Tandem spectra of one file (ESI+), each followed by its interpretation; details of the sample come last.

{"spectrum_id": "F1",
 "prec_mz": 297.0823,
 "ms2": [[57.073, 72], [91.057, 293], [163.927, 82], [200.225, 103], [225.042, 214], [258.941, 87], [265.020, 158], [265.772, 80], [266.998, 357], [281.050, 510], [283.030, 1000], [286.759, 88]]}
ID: Reads as iron adduct ion (FeC10H25O4S+). Estimated probability 0.68. Retention 457 s.

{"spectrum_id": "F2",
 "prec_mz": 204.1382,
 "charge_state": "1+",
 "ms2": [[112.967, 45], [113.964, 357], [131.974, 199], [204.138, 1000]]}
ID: Best ion formula, uncertain: C13H18NO+. This ion alone may not settle the call. Retention 375 s.

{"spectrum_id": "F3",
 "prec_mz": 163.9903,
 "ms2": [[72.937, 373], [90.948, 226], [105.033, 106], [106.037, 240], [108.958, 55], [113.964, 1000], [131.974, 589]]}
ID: Reads as inorganic or metal-containing ion. Estimated probability 0.80. Retention 497 s.

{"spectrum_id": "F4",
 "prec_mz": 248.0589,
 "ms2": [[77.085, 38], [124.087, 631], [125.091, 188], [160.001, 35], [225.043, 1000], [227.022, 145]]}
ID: Reads as siloxane background ion. Estimated probability 0.95. Retention 407 s.

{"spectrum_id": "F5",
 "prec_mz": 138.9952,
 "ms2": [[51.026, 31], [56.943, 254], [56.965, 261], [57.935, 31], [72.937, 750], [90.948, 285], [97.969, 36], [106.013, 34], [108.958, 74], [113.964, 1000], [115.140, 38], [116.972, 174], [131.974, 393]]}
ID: Reads as inorganic or metal-containing ion. Estimated probability 0.80. Retention 479 s.

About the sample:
Acquired on: Q Exactive
Run type: blank
Method: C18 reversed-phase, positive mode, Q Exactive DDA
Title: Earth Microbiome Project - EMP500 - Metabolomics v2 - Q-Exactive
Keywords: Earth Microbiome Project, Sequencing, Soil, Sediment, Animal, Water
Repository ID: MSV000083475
